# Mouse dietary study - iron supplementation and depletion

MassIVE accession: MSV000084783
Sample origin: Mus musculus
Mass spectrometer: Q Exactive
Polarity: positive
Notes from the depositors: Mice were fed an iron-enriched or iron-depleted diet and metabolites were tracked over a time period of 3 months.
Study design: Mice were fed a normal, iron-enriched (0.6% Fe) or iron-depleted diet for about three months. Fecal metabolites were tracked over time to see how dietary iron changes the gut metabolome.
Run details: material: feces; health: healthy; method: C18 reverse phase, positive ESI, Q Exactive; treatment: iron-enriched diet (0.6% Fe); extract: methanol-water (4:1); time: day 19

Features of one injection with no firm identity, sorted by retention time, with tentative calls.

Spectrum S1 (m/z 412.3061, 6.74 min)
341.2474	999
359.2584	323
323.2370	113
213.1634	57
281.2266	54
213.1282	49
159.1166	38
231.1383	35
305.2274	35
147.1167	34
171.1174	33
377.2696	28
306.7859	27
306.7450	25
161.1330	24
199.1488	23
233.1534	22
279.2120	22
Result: [M+NH4]+ of C23H38O5; best candidate, uncertain: Norcholic acid, CC(CC(=O)O)C1CCC2C3C(O)CC4CC(O)CCC4(C)C3CC(O)C12C.
Fragment ions: 213.1282 C15H17O+ | 213.1634 C16H21+ | 281.2266 C21H29+ | 323.2370 C23H31O+ loss of H11NO4 | 341.2474 C23H33O2+ loss of H9NO3 | 359.2584 C23H35O3+ loss of 2 H2O + NH3
Structure candidates for C23H38O5 [M+NH4]+, most likely first: Norcholic acid, CC(CC(=O)O)C1CCC2C3C(O)CC4CC(O)CCC4(C)C3CC(O)C12C: 0.53 | CC(CCC(=O)O)C1CCC2C1C(O)CC1C2C(O)CC2CC(O)CCC21C: 0.08 | CC(CCC(=O)O)C1CCC2C3C(O)CC4CC(O)CCC4C3CC(O)C12C: 0.05 | Noravicholic acid, CC(CC(=O)O)C1C(O)CC2C3C(O)CC4CC(O)CCC4(C)C3CCC21C: 0.04 | CC(CCC(=O)O)C1C(O)CC2C1CCC1C2C(O)CC2CC(O)CCC21C: 0.04 | something else: 0.26

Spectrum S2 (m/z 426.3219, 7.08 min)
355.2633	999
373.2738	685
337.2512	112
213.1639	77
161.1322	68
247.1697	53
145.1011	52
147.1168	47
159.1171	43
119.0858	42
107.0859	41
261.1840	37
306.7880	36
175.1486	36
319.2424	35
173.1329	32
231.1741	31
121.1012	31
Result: [M+NH4]+ of C24H40O5, probably Muricholic acid, CC(CCC(=O)O)C1CCC2C3C(O)C(O)C4CC(O)CCC4(C)C3CCC12C. Likely class: Steroids and steroid derivatives.
Fragment ions: 107.0859 C8H11+ | 119.0858 C9H11+ | 145.1011 C11H13+ | 147.1168 C11H15+ | 159.1171 C12H15+ | 161.1322 C12H17+ | 213.1639 C16H21+ | 355.2633 C24H35O2+ loss of H9NO3 | 373.2738 C24H37O3+ loss of 2 H2O + NH3
Structure candidates for C24H40O5 [M+NH4]+, most likely first: Muricholic acid, CC(CCC(=O)O)C1CCC2C3C(O)C(O)C4CC(O)CCC4(C)C3CCC12C: 0.71 | CC(CCC(=O)O)C1CCC2C3C(O)CC4CC(O)CCC4(C)C3C(O)CC12C: 0.05 | something else: 0.24

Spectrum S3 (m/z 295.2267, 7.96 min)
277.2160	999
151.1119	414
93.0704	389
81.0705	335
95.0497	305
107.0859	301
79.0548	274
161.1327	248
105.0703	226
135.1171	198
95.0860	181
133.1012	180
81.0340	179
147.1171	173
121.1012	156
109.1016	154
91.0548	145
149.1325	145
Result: Tentatively the lipid FA 18:3;O (C18H30O3, [M+H]+).
Fragment ions: 79.0548 C6H7+ | 81.0340 C5H5O+ | 81.0705 C6H9+ | 91.0548 C7H7+ | 93.0704 C7H9+ | 95.0497 C6H7O+ | 95.0860 C7H11+ | 105.0703 C8H9+ | 107.0859 C8H11+ | 109.1016 C8H13+ | 121.1012 C9H13+ | 133.1012 C10H13+ | 135.1171 C10H15+ | 147.1171 C11H15+ | 149.1325 C11H17+ | 151.1119 C10H15O+ | 161.1327 C12H17+ | 277.2160 C18H29O2+ loss of H2O

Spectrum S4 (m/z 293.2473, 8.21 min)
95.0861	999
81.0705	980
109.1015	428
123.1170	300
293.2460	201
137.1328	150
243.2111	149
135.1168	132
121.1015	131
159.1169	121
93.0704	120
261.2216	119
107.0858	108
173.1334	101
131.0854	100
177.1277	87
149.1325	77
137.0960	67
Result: Tentatively the lipid FA 18:3 methyl ester (C19H32O2, [M+H]+).
Fragment ions: 81.0705 C6H9+ | 93.0704 C7H9+ | 95.0861 C7H11+ | 107.0858 C8H11+ | 109.1015 C8H13+ | 121.1015 C9H13+ | 123.1170 C9H15+ | 131.0854 C10H11+ | 135.1168 C10H15+ | 137.0960 C9H13O+ | 137.1328 C10H17+ | 149.1325 C11H17+ | 159.1169 C12H15+ | 177.1277 C12H17O+ | 243.2111 C18H27+ loss of CH6O2 | 261.2216 C18H29O+ loss of CH4O | 293.2460 C19H33O2+ precursor

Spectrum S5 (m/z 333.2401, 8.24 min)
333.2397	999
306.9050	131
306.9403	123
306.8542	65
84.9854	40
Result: Tentative composition C19H34NaO3+. Another ion of the same compound would help confirm this.

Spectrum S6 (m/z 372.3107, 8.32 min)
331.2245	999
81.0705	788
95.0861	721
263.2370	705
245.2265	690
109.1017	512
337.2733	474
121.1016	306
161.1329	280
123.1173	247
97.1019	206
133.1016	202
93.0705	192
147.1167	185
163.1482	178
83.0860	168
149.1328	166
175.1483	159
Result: Ion formula C21H42NO4+; adduct and structure open.
Fragment ions: 81.0705 C6H9+ | 83.0860 C6H11+ | 93.0705 C7H9+ | 95.0861 C7H11+ | 97.1019 C7H13+ | 109.1017 C8H13+ | 121.1016 C9H13+ | 123.1173 C9H15+ | 133.1016 C10H13+ | 147.1167 C11H15+ | 149.1328 C11H17+ | 161.1329 C12H17+ | 163.1482 C12H19+ | 175.1483 C13H19+ | 245.2265 C18H29+ | 263.2370 C18H31O+ | 337.2733 C21H37O3+ loss of H2O + NH3

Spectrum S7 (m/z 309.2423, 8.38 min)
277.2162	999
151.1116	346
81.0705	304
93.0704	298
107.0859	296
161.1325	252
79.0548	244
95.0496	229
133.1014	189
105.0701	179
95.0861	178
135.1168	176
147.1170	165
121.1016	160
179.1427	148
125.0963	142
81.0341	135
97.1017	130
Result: Likely the lipid FA 18:3;O methyl ester (C19H32O3, [M+H]+).
Fragment ions: 79.0548 C6H7+ | 81.0341 C5H5O+ | 81.0705 C6H9+ | 93.0704 C7H9+ | 95.0496 C6H7O+ | 95.0861 C7H11+ | 97.1017 C7H13+ | 105.0701 C8H9+ | 107.0859 C8H11+ | 121.1016 C9H13+ | 125.0963 C8H13O+ | 133.1014 C10H13+ | 135.1168 C10H15+ | 147.1170 C11H15+ | 151.1116 C10H15O+ | 161.1325 C12H17+ | 179.1427 C12H19O+ | 277.2162 C18H29O2+ loss of CH4O

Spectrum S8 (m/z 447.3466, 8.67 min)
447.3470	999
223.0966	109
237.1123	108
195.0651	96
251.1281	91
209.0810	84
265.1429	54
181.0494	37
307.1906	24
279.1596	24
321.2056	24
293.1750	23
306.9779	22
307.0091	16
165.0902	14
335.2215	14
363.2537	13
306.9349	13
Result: Tentative composition C28H47O4+. This scan alone may not settle the call.
Fragment ions: 181.0494 C9H9O4+ | 195.0651 C10H11O4+ | 209.0810 C11H13O4+ | 223.0966 C12H15O4+ | 237.1123 C13H17O4+ | 251.1281 C14H19O4+ | 279.1596 C16H23O4+ | 293.1750 C17H25O4+ | 307.1906 C18H27O4+ | 321.2056 C19H29O4+ | 335.2215 C20H31O4+ | 363.2537 C22H35O4+ loss of C6H12 | 447.3470 C28H47O4+ precursor

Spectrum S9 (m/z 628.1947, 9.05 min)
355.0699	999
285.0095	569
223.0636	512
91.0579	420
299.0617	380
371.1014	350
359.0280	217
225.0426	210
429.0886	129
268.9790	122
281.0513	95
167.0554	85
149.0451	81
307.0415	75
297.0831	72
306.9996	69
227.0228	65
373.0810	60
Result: Reads as siloxane background ion.
